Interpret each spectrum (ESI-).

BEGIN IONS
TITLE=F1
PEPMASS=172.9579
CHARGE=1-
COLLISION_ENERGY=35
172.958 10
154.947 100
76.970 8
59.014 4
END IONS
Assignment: Reads as inorganic or metal-containing ion. Estimated probability 0.80. It comes off at 271 s.

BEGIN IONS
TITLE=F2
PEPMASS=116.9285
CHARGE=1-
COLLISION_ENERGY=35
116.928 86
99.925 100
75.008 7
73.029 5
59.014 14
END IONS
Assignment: No annotation. It comes off at 272 s.

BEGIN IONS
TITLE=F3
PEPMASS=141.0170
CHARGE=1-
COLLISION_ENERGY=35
59.014 100 C2H3O2-
END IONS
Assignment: Likely formula C4H8O4 ([M+Na-2H]-, ion C4H6NaO4-). Another ion of the same compound would help confirm this. Estimated probability 0.83. It comes off at 273 s.

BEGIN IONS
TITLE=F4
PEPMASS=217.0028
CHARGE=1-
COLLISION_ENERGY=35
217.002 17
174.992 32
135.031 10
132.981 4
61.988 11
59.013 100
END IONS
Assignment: Losses from the precursor: C2H2O to 174.992. Small ions: 135.031 C5H3N4O-, 59.013 C2H3O2-. It comes off at 273 s.

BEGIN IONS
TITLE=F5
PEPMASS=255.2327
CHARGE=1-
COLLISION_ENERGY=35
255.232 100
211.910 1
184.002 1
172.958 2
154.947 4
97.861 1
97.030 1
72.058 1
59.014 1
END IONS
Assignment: Tentative composition C16H31O2-. It comes off at 274 s.

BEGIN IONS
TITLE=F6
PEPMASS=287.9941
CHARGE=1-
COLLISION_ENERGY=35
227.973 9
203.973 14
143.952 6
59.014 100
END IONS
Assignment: Formula candidates: C8H8N3O5P2-, score 0.20. Small ions: 59.014 C2H3O2-. It comes off at 271 s.

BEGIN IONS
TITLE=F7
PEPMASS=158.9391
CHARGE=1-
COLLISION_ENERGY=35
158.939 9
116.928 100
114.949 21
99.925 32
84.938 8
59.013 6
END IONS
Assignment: Reads as inorganic or metal-containing ion. Estimated probability 0.80. It comes off at 271 s.

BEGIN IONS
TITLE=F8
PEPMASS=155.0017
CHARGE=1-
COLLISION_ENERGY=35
59.013 100 C2H3O2-
END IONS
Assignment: Tentative composition C3H7O5S-. The call may need more than this one scan. Estimated probability 0.84. It comes off at 272 s.
Ranked candidates for C3H8O5S [M-H]-: 0.45 LLQ, O=S(=O)(O)CC(O)CO | 0.03 2,2-dihydroxypropane-1-sulfonic acid, CC(O)(O)CS(=O)(=O)O | 0.52 something else

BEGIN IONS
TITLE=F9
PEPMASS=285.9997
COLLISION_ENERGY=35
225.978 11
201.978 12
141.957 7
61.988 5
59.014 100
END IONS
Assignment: Losses from the precursor: C2H4O2 to 225.978. Small ions: 59.014 C2H3O2-. It comes off at 275 s.

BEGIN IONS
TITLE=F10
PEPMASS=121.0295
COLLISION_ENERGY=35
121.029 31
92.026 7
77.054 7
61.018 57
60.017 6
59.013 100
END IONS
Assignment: Likely formula C7H6O2 ([M-H]-, ion C7H5O2-). It comes off at 274 s.

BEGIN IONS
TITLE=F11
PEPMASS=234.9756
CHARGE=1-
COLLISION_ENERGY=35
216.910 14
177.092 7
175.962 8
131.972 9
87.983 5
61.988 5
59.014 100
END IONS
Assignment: Formula candidates: C6H4ClN2O6-, score 0.10. Small ions: 59.014 C2H3O2-. It comes off at 275 s.

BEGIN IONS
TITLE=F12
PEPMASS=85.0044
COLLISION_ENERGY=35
85.004 100 C2HN2O2- precursor
57.993 7 CNO2-
54.956 1
END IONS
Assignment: Likely formula C2H2N2O2 ([M-H]-, ion C2HN2O2-). A better scan would help confirm this. Estimated probability 0.92. It comes off at 271 s.
Ranked candidates for C2H2N2O2 [M-H]-: 0.43 1-cyano-N-hydroxyformamide, N#CC(=O)NO | 0.06 Furoxan, [O-][n+]1ccno1 | 0.51 something else

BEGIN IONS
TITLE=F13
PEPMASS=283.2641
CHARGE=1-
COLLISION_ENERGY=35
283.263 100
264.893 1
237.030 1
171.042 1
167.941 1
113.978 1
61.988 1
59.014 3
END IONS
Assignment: Ion formula C18H35O2-; adduct and structure open. It comes off at 274 s.

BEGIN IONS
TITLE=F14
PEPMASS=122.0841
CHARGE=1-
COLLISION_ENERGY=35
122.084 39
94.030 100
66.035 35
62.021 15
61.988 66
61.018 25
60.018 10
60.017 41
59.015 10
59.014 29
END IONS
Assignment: Small ions: 66.035 C4H4N-. It comes off at 273 s.

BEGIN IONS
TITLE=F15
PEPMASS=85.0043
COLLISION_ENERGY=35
85.004 100 C2HN2O2- precursor
57.995 2
57.993 6 CNO2-
END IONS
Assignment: Likely formula C2H2N2O2 ([M-H]-, ion C2HN2O2-). A better scan would help confirm this. Estimated probability 0.88. It comes off at 275 s.

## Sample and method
Sample origin: Homo sapiens
Instrument: Thermo Orbitrap Fusion Lumos Tribrid
Preparation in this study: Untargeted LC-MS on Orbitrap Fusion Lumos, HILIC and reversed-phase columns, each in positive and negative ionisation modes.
Clinical group: leukemia
Method: HILIC negative mode
Material: pre-infusion CD19 CAR-T cells
Run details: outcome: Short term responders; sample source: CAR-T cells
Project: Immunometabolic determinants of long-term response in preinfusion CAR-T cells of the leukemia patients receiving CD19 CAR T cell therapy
